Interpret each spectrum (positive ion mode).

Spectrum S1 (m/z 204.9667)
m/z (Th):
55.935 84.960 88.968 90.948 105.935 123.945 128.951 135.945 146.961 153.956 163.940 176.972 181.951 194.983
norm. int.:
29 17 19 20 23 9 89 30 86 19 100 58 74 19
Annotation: Reads as inorganic or metal-containing ion. Confidence 0.80. Elutes at 13 s.

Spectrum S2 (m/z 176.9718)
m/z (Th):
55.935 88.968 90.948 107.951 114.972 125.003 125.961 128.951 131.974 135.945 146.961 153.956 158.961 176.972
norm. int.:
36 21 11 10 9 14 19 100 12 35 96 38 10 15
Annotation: Reads as inorganic or metal-containing ion. Confidence 0.80. Elutes at 25 s.

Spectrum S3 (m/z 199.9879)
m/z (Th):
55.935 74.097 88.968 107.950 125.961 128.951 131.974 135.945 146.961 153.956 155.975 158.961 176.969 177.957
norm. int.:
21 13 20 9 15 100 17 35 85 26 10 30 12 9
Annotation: Reads as inorganic or metal-containing ion. Confidence 0.80. Elutes at 11 s.

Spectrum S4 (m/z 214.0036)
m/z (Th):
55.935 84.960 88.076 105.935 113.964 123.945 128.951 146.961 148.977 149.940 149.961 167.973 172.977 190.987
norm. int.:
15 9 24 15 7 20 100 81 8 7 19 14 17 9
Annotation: Reads as inorganic or metal-containing ion. Confidence 0.80. Elutes at 18 s.

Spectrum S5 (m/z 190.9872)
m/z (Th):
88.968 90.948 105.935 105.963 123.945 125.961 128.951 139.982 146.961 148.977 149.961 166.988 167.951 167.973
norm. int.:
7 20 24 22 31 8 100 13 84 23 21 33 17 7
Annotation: Reads as inorganic or metal-containing ion. Confidence 0.80. Elutes at 19 s.

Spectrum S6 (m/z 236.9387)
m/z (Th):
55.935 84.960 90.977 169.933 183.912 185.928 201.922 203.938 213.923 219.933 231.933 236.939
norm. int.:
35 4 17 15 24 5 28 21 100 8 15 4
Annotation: Reads as inorganic or metal-containing ion. Confidence 0.80. Elutes at 11 s.

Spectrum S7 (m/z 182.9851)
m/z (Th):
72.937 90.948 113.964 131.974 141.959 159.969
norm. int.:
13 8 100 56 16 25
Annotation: Reads as inorganic or metal-containing ion. Confidence 0.80. Elutes at 12 s.

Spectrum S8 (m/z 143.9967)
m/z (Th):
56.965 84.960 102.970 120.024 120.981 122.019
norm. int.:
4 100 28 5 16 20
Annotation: Reads as inorganic or metal-containing ion. Confidence 0.80. Elutes at 29 s.

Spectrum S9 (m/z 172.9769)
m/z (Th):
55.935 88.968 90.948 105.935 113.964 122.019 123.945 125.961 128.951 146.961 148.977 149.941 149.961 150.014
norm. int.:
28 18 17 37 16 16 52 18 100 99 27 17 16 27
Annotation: Reads as inorganic or metal-containing ion. Confidence 0.80. Elutes at 17 s.

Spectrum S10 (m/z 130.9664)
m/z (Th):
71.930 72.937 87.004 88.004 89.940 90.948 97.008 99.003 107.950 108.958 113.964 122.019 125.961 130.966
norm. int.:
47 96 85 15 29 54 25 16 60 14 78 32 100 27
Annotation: Probably not a sample metabolite as such: iron adduct ion, FeC2H5NO2+. Confidence 0.97. Elutes at 10 s.

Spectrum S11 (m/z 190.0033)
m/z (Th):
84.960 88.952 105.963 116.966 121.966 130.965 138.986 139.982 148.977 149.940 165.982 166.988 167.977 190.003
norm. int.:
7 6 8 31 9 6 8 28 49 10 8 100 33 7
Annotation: Reads as inorganic or metal-containing ion. Confidence 0.80. Elutes at 28 s.

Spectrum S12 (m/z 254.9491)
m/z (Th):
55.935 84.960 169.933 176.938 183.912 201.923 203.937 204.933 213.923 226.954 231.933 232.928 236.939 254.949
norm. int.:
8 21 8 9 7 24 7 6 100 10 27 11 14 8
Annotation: Reads as inorganic or metal-containing ion. Confidence 0.80. Elutes at 12 s.

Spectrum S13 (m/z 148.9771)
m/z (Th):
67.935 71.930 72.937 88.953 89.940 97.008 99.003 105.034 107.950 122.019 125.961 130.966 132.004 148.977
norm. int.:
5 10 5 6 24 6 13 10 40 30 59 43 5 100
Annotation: Reads as inorganic or metal-containing ion. Confidence 0.80. Elutes at 10 s.

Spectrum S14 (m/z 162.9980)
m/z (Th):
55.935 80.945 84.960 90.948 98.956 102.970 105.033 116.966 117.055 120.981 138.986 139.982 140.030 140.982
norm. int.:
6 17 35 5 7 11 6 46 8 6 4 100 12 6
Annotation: Reads as inorganic or metal-containing ion. This scan alone may not settle the call. Confidence 0.78. Elutes at 11 s.

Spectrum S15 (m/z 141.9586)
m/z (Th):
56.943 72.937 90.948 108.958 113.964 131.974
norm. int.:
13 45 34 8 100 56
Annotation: Reads as inorganic or metal-containing ion. Confidence 0.80. Elutes at 9 s.

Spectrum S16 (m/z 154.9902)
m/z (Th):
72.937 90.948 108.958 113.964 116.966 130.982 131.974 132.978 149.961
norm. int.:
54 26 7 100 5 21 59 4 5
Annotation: Reads as inorganic or metal-containing ion. Confidence 0.80. Elutes at 16 s.

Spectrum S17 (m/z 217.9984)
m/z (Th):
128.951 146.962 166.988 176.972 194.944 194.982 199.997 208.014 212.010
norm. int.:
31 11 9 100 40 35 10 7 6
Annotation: Reads as inorganic or metal-containing ion. Confidence 0.80. Elutes at 28 s.

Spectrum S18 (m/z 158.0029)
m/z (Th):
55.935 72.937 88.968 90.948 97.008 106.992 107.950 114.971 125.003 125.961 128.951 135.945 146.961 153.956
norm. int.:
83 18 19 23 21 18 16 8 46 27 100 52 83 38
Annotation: Reads as inorganic or metal-containing ion. Confidence 0.80. Elutes at 10 s.

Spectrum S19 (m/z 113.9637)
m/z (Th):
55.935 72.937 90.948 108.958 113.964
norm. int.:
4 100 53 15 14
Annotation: Probably not a sample metabolite as such: iron adduct ion, FeC2H4NO+. Confidence 0.97. Elutes at 8 s.

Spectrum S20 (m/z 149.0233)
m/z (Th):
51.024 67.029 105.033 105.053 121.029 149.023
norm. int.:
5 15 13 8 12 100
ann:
[C4H3+ (loss of C4H2O3)] - [C7H5O+ (loss of CO2)] - [C7H5O2+ (loss of CO)] [C8H5O3+ precursor]
Annotation: Ion formula C8H5O3+; adduct and structure open. Confidence 0.95. Elutes at 3 s.

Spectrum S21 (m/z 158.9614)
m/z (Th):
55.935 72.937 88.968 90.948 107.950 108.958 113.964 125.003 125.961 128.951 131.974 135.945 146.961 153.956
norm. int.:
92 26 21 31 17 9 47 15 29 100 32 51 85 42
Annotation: Reads as inorganic or metal-containing ion. Confidence 0.80. Elutes at 9 s.

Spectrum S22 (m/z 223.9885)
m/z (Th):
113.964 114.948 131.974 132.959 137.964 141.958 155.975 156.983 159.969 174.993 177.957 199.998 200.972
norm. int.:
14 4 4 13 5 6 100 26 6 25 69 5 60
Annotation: Reads as inorganic or metal-containing ion. Confidence 0.80. Elutes at 26 s.

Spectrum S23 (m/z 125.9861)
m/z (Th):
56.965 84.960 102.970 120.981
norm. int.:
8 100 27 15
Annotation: Probably not a sample metabolite as such: calcium adduct ion, CaC3H4NO2+. Confidence 0.65. Elutes at 24 s.

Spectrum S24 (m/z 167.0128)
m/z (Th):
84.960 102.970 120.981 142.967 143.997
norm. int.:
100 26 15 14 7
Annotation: Probably not a sample metabolite as such: calcium adduct ion, CaC5H7N2O2+. Confidence 0.86. Elutes at 10 s.

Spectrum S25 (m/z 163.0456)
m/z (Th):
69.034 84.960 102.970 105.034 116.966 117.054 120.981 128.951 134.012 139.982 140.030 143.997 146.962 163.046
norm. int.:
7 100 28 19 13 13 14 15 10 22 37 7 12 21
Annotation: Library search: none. No formula scored well. Elutes at 17 s.

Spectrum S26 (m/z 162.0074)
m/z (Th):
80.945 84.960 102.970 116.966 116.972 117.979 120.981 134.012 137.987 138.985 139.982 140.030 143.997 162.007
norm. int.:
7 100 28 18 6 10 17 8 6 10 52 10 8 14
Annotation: Reads as inorganic or metal-containing ion. Confidence 0.80. Elutes at 15 s.

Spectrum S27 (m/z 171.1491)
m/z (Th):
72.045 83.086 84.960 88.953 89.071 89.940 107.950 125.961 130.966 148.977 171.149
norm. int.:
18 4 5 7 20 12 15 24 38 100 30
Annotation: Best ion formula, uncertain: C9H19N2O+. Much of the strong signal is not assigned to this ion. Elutes at 22 s.

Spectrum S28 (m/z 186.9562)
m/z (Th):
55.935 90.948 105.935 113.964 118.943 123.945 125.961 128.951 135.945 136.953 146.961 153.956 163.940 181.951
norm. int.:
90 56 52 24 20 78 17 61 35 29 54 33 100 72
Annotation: Reads as inorganic or metal-containing ion. Confidence 0.80. Elutes at 9 s.

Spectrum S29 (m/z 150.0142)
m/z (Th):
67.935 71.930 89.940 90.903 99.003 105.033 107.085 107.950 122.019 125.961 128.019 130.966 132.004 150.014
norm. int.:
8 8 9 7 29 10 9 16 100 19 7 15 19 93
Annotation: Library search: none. No formula scored well. Precursor loses H2O to 132.004, CO to 122.019. Elutes at 18 s.

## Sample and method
Mass spectrometer: Q Exactive
Run type: blank
Method: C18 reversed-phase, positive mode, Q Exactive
Project: SEED - - part 1 Jan 2018
